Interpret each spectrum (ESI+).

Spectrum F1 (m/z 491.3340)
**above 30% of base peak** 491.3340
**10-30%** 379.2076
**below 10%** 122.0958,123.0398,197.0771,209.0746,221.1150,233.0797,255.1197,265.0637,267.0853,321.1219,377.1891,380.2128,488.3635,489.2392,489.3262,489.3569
Best ion formula, uncertain: C27H48NaO6+. Eluted at 6.9 min.

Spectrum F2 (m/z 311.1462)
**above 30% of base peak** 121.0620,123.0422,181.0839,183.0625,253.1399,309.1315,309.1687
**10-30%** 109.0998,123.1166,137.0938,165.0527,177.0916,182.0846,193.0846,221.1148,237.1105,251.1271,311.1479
Likely formula C14H24O6 ([M+Na]+, ion C14H24NaO6+). A better scan would help confirm this. Eluted at 6.9 min.
Assigned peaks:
  121.0620 = C6H10NaO+
  123.0422 = C5H8NaO2+
  123.1166 = C9H15+
  137.0938 = C7H14NaO+
  165.0527 = C7H10NaO3+
  181.0839 = C8H14NaO3+
  183.0625 = C7H12NaO4+
  193.0846 = C11H13O3+
  221.1148 = C11H18NaO3+ loss of C3H6O3
  251.1271 = C14H19O4+ loss of H5NaO2
  253.1399 = C12H22NaO4+ loss of C2H2O2
  311.1479 = C14H24NaO6+ precursor

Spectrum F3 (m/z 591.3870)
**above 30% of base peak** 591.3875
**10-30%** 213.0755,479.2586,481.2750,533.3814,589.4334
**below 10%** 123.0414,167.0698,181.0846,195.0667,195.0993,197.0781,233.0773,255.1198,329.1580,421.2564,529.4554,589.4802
Formula candidates: C32H56NaO8+ (77% of fragment height). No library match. Eluted at 7.0 min.

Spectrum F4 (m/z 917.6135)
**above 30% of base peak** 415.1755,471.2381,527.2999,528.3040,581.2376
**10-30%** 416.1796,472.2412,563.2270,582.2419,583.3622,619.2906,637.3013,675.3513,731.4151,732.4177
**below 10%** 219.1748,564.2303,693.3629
[M+H]+ of C56H84O10; best candidate, uncertain: CC(C)(C)c1cc(CCC(=O)OCC(CO)(COC(=O)CCc2cc(C(C)(C)C)c(O)c(C(C)(C)C)c2)COC(=O)CCc2cc(C(C)(C)C)c(O)c(C(C)(C)C)c2)cc(C(C)(C)C)c1O. A better scan would help confirm this. Eluted at 7.0 min.
Ranked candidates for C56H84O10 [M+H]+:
  CC(C)(C)c1cc(CCC(=O)OCC(CO)(COC(=O)CCc2cc(C(C)(C)C)c(O)c(C(C)(C)C)c2)COC(=O)CCc2cc(C(C)(C)C)c(O)c(C(C)(C)C)c2)cc(C(C)(C)C)c1O: 0.68
  not listed: 0.32
Assigned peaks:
  219.1748 = C15H23O+
  415.1755 = C23H27O7+
  471.2381 = C27H35O7+
  527.2999 = C31H43O7+
  563.2270 = C32H35O9+
  581.2376 = C32H37O10+
  583.3622 = C35H51O7+
  619.2906 = C36H43O9+
  637.3013 = C36H45O10+
  675.3513 = C40H51O9+
  693.3629 = C40H53O10+
  731.4151 = C44H59O9+
  732.4177 = C44H60O9+•

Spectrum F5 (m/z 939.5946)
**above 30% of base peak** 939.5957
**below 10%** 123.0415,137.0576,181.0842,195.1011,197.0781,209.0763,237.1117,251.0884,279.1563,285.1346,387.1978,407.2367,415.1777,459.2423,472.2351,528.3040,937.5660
Best ion formula, uncertain: C56H84NaO10+. This ion alone may not settle the call. Eluted at 7.0 min.
Assigned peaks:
  123.0415 = C5H8NaO2+
  137.0576 = C6H10NaO2+
  195.1011 = C11H15O3+
  197.0781 = C8H14NaO4+
  237.1117 = C13H17O4+
  251.0884 = C11H16NaO5+
  279.1563 = C14H24NaO4+
  387.1978 = C17H32NaO8+
  407.2367 = C30H31O+
  939.5957 = C56H84NaO10+ precursor

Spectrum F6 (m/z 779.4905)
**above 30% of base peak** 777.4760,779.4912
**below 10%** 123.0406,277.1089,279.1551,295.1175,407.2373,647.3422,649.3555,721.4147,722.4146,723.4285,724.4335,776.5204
Best ion formula, uncertain: C43H71O12+. This ion alone may not settle the call. Eluted at 7.0 min.

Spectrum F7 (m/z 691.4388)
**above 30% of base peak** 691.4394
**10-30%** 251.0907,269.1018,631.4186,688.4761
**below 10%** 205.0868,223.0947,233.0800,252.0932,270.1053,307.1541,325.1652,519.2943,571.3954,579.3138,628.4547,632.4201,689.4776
Likely formula C37H64O10 ([M+Na]+, ion C37H64NaO10+). Eluted at 7.0 min.
Assigned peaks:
  233.0800 = C13H13O4+
  251.0907 = C13H15O5+
  269.1018 = C13H17O6+
  307.1541 = C17H23O5+
  325.1652 = C17H25O6+
  519.2943 = C27H44NaO8+
  579.3138 = C29H48NaO10+
  691.4394 = C37H64NaO10+ precursor

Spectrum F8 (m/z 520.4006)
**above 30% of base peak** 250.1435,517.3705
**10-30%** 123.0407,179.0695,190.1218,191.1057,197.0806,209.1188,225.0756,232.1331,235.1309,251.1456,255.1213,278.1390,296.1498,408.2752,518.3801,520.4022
No formula scored well. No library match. Eluted at 7.1 min.

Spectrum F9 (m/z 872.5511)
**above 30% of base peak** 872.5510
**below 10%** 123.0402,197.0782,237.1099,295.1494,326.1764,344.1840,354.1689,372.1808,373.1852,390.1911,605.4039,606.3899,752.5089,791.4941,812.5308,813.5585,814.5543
Neutral losses: C2H4O2 to 812.5308. No formula scored well. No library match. Eluted at 7.1 min.

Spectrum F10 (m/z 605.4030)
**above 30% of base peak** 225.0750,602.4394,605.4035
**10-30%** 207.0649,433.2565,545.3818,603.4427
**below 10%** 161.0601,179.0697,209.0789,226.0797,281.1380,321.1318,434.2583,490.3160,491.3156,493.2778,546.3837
Best ion formula, uncertain: C33H58NaO8+. Eluted at 7.1 min.
Assigned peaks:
  161.0601 = C10H9O2+
  179.0697 = C10H11O3+
  207.0649 = C11H11O4+
  209.0789 = C9H14NaO4+
  225.0750 = C11H13O5+
  281.1380 = C15H21O5+
  433.2565 = C23H38NaO6+
  493.2778 = C25H42NaO8+
  605.4035 = C33H58NaO8+ precursor

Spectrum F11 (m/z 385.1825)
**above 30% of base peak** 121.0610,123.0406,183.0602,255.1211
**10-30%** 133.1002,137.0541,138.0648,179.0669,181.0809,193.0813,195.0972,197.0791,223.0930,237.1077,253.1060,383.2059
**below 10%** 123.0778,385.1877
Best ion formula, uncertain: C17H30NaO8+. Eluted at 7.3 min.
Assigned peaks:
  123.0406 = C5H8NaO2+
  123.0778 = C6H12NaO+
  133.1002 = C10H13+
  179.0669 = C8H12NaO3+
  223.0930 = C10H16NaO4+
  237.1077 = C11H18NaO4+

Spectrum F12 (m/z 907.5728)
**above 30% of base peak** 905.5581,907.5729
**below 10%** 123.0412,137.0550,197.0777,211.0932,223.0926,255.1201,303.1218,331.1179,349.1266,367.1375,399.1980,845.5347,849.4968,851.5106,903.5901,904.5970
Best ion formula, uncertain: C48H84NaO14+. A better scan would help confirm this. Eluted at 7.4 min.

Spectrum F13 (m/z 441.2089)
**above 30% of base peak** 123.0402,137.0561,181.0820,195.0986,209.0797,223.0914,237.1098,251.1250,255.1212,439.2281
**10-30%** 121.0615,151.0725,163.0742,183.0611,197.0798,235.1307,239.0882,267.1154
Likely formula C20H34O9 ([M+Na]+, ion C20H34NaO9+). A better scan would help confirm this. Eluted at 7.4 min.
Assigned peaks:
  121.0615 = C6H10NaO+
  137.0561 = C6H10NaO2+
  151.0725 = C7H12NaO2+
  163.0742 = C10H11O2+
  181.0820 = C8H14NaO3+
  195.0986 = C9H16NaO3+
  197.0798 = C10H13O4+
  209.0797 = C11H13O4+
  235.1307 = C12H20NaO3+
  237.1098 = C11H18NaO4+
  239.0882 = C10H16NaO5+
  251.1250 = C12H20NaO4+
  255.1212 = C13H19O5+

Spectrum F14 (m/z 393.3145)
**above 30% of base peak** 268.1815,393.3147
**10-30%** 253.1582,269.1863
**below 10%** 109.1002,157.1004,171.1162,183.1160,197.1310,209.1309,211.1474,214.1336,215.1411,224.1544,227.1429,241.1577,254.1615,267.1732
Best ion formula, uncertain: C28H41O+. A better scan would help confirm this. Eluted at 7.4 min.
Assigned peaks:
  109.1002 = C8H13+
  171.1162 = C13H15+
  183.1160 = C14H15+
  197.1310 = C15H17+
  209.1309 = C16H17+
  227.1429 = C16H19O+
  241.1577 = C17H21O+
  253.1582 = C18H21O+
  267.1732 = C19H23O+
  268.1815 = C19H24O+•
  393.3147 = C28H41O+ precursor

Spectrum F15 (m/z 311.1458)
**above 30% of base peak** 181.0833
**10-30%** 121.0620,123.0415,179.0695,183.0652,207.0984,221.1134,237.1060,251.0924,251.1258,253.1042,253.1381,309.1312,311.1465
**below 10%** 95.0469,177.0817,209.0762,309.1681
Best ion formula, uncertain: C14H24NaO6+. This spectrum alone may not be enough to confirm it. Eluted at 7.4 min.
Assigned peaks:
  95.0469 = C4H8NaO+
  121.0620 = C6H10NaO+
  123.0415 = C5H8NaO2+
  181.0833 = C8H14NaO3+
  183.0652 = C9H11O4+
  207.0984 = C10H16NaO3+
  221.1134 = C11H18NaO3+ loss of C3H6O3
  251.1258 = C12H20NaO4+ loss of C2H4O2
  253.1042 = C11H18NaO5+ loss of C3H6O
  311.1465 = C14H24NaO6+ precursor

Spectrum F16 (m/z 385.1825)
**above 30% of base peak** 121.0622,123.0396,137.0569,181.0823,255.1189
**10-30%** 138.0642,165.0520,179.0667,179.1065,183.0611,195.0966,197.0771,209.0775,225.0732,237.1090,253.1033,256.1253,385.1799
Best ion formula, uncertain: C17H30NaO8+. Eluted at 7.9 min.
Assigned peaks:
  121.0622 = C6H10NaO+
  137.0569 = C6H10NaO2+
  165.0520 = C7H10NaO3+
  179.0667 = C8H12NaO3+
  179.1065 = C11H15O2+
  181.0823 = C8H14NaO3+
  197.0771 = C8H14NaO4+
  209.0775 = C9H14NaO4+
  225.0732 = C9H14NaO5+
  237.1090 = C11H18NaO4+
  253.1033 = C11H18NaO5+
  255.1189 = C11H20NaO5+
  385.1799 = C17H30NaO8+ precursor

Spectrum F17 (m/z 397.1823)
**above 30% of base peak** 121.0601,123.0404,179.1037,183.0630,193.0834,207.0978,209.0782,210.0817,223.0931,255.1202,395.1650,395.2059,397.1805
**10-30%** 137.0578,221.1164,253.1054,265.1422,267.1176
Likely formula C18H30O8 ([M+Na]+, ion C18H30NaO8+). A better scan would help confirm this. Eluted at 8.0 min.
Assigned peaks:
  123.0404 = C5H8NaO2+
  137.0578 = C6H10NaO2+
  179.1037 = C9H16NaO2+
  183.0630 = C7H12NaO4+
  193.0834 = C9H14NaO3+
  207.0978 = C10H16NaO3+
  209.0782 = C9H14NaO4+
  221.1164 = C13H17O3+
  223.0931 = C10H16NaO4+
  255.1202 = C11H20NaO5+
  265.1422 = C15H21O4+
  397.1805 = C18H30NaO8+ precursor

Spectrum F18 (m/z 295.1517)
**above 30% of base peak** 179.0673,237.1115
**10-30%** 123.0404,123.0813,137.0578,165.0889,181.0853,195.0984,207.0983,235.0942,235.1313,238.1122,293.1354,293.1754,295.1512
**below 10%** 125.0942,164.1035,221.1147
Best ion formula, uncertain: C14H24NaO5+. Eluted at 8.1 min.
Ranked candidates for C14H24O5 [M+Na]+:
  1,2-bis[(4S)-2,2-dimethyl-1,3-dioxolan-4-yl]but-3-en-2-ol, C=CC(O)(CC1COC(C)(C)O1)C1COC(C)(C)O1: 0.16
  not listed: 0.84
Assigned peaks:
  123.0404 = C5H8NaO2+
  125.0942 = C6H14NaO+
  137.0578 = C6H10NaO2+
  165.0889 = C8H14NaO2+
  179.0673 = C8H12NaO3+
  181.0853 = C10H13O3+
  195.0984 = C9H16NaO3+
  207.0983 = C10H16NaO3+ loss of C4H8O2
  221.1147 = C11H18NaO3+ loss of C3H6O2
  235.0942 = C11H16NaO4+ loss of C3H8O
  235.1313 = C14H19O3+ loss of H5NaO2
  295.1512 = C14H24NaO5+ precursor

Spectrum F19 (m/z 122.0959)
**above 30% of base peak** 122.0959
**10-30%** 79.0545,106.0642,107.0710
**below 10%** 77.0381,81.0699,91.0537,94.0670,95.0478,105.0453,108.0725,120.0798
Likely formula C8H11N ([M+H]+, ion C8H12N+). Eluted at 8.1 min.
Ranked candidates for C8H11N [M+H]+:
  2,4,6-Trimethylpyridine, Cc1cc(C)nc(C)c1: 0.21
  3,5-Xylidine, Cc1cc(C)cc(N)c1: 0.04
  2,3-Xylidine, Cc1cccc(N)c1C: 0.03
  2,4-Dimethylaniline, Cc1ccc(N)c(C)c1: 0.03
  not listed: 0.69
Assigned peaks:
  77.0381 = C6H5+ loss of C2H7N
  79.0545 = C6H7+ loss of C2H5N
  81.0699 = C6H9+ loss of C2H3N
  91.0537 = C7H7+ loss of CH5N
  106.0642 = C7H8N+ loss of CH4
  122.0959 = C8H12N+ precursor

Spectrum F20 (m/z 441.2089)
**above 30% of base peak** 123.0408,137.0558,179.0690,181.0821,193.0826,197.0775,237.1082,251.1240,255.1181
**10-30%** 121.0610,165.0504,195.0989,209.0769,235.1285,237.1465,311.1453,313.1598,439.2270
Likely formula C20H34O9 ([M+Na]+, ion C20H34NaO9+). A better scan would help confirm this. Eluted at 8.2 min.
Assigned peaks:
  123.0408 = C5H8NaO2+
  179.0690 = C10H11O3+
  181.0821 = C8H14NaO3+
  193.0826 = C9H14NaO3+
  195.0989 = C9H16NaO3+
  197.0775 = C8H14NaO4+
  209.0769 = C9H14NaO4+
  235.1285 = C12H20NaO3+
  237.1082 = C11H18NaO4+
  237.1465 = C12H22NaO3+
  251.1240 = C12H20NaO4+
  311.1453 = C14H24NaO6+
  313.1598 = C14H26NaO6+

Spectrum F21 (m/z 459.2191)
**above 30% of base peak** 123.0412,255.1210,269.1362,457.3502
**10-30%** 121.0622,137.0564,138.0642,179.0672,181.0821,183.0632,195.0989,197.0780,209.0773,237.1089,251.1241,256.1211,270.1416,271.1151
Likely magnesium adduct ion: MgC16H38N3O8Cl+. Eluted at 8.4 min.

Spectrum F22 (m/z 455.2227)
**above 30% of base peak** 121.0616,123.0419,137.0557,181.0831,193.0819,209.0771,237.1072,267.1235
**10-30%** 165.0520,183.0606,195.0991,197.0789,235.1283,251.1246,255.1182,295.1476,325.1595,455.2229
Likely formula C21H36O9 ([M+Na]+, ion C21H36NaO9+). Eluted at 8.4 min.
Assigned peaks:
  121.0616 = C6H10NaO+
  123.0419 = C5H8NaO2+
  165.0520 = C7H10NaO3+
  181.0831 = C8H14NaO3+
  193.0819 = C9H14NaO3+
  195.0991 = C9H16NaO3+
  197.0789 = C8H14NaO4+
  209.0771 = C9H14NaO4+
  251.1246 = C12H20NaO4+
  255.1182 = C11H20NaO5+
  267.1235 = C14H19O5+
  325.1595 = C15H26NaO6+
  455.2229 = C21H36NaO9+ precursor

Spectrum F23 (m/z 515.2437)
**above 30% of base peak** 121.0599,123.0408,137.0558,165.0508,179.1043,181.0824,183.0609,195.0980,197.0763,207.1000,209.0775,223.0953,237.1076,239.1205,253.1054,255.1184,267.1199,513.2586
Best ion formula, uncertain: C23H40NaO11+. A better scan would help confirm this. Eluted at 8.5 min.
Assigned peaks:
  123.0408 = C5H8NaO2+
  165.0508 = C7H10NaO3+
  179.1043 = C9H16NaO2+
  181.0824 = C8H14NaO3+
  195.0980 = C9H16NaO3+
  207.1000 = C12H15O3+
  209.0775 = C9H14NaO4+
  223.0953 = C12H15O4+
  255.1184 = C11H20NaO5+
  267.1199 = C12H20NaO5+

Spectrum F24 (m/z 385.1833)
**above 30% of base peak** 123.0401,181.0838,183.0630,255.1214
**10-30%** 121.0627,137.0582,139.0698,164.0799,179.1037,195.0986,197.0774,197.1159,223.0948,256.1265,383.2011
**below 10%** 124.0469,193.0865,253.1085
Best ion formula, uncertain: C17H30NaO8+. Eluted at 8.6 min.
Assigned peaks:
  121.0627 = C6H10NaO+
  179.1037 = C9H16NaO2+
  181.0838 = C8H14NaO3+
  183.0630 = C7H12NaO4+
  193.0865 = C11H13O3+
  195.0986 = C9H16NaO3+
  197.0774 = C8H14NaO4+
  197.1159 = C11H17O3+
  223.0948 = C10H16NaO4+
  255.1214 = C13H19O5+

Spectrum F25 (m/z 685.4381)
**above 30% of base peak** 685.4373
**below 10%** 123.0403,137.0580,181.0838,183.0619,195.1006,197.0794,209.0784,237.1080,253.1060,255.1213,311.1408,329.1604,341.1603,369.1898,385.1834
Best ion formula, uncertain: C42H63NaO4P+. This ion alone may not settle the call. Eluted at 8.6 min.

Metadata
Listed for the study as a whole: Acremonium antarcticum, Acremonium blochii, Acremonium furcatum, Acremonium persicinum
Mass spectrometer: impact HD
Preparation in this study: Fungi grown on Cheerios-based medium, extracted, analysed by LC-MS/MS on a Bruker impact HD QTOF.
Method: LC-MS/MS, Bruker impact HD
Medium: Cheerios-based medium
Data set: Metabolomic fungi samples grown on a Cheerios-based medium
